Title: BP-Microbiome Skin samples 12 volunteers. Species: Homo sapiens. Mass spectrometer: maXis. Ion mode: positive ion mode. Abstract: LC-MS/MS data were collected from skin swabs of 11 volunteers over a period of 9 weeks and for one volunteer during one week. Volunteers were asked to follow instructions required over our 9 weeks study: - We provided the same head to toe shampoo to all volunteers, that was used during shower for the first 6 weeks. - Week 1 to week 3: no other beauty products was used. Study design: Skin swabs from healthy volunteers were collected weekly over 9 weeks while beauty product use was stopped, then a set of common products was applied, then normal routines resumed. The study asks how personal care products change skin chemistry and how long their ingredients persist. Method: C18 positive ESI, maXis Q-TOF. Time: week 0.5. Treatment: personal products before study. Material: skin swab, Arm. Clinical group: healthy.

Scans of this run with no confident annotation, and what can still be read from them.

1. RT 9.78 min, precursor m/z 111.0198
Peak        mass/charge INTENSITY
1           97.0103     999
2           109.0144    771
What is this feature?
Ion formula probably C2H8O3P+. A better scan would help confirm this.

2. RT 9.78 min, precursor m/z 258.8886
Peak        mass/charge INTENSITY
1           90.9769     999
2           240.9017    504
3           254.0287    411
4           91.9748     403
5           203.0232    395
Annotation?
Ion formula probably C7H3Cl4O2+. A better scan would help confirm this. Much of the strong signal is not assigned to this ion.

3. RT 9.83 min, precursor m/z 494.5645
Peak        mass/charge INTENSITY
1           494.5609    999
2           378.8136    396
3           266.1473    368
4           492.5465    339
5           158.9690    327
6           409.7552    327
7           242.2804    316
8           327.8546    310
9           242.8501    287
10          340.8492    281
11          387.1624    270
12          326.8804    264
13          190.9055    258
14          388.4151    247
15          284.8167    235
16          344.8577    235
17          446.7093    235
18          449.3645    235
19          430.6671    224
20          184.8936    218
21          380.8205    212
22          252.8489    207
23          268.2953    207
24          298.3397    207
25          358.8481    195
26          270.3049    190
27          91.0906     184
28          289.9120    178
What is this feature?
Ion formula probably C34H72N+. A better scan would help confirm this. Much of the strong signal is not assigned to this ion.

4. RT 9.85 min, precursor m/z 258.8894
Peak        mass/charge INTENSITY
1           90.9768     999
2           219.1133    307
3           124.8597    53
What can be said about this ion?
Ion formula probably C7H3Cl4O2+. A better scan would help confirm this. Much of the strong signal is not assigned to this ion.

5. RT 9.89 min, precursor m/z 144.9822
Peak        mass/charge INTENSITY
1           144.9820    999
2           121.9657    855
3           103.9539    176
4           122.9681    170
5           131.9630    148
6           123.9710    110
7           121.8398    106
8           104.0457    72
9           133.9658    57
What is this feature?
Likely inorganic or metal-containing ion. Confidence 0.80.

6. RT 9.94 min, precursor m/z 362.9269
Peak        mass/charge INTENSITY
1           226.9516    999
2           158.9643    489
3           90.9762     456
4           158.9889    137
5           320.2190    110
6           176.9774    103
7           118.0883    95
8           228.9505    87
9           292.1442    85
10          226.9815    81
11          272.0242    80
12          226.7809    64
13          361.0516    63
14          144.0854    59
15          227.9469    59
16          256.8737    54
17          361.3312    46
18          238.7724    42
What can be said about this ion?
Likely inorganic or metal-containing ion. Confidence 0.80.

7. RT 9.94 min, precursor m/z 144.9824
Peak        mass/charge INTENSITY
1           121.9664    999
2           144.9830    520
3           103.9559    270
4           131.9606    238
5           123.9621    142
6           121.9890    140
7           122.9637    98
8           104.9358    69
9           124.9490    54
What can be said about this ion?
Likely inorganic or metal-containing ion. Confidence 0.80.

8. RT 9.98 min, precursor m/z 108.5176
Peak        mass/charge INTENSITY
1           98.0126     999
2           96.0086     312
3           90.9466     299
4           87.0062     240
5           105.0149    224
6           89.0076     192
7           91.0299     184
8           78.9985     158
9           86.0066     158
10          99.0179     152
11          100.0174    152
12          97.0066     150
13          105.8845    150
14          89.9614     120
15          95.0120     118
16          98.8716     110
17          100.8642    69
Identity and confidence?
Formula: undetermined. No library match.

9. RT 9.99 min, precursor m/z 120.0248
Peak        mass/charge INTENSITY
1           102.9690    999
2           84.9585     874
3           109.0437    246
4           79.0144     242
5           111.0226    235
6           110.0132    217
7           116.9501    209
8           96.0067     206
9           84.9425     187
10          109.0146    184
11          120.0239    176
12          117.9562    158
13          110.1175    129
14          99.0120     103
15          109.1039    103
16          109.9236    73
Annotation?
Likely inorganic or metal-containing ion. A better scan would help confirm this. Confidence 0.76.
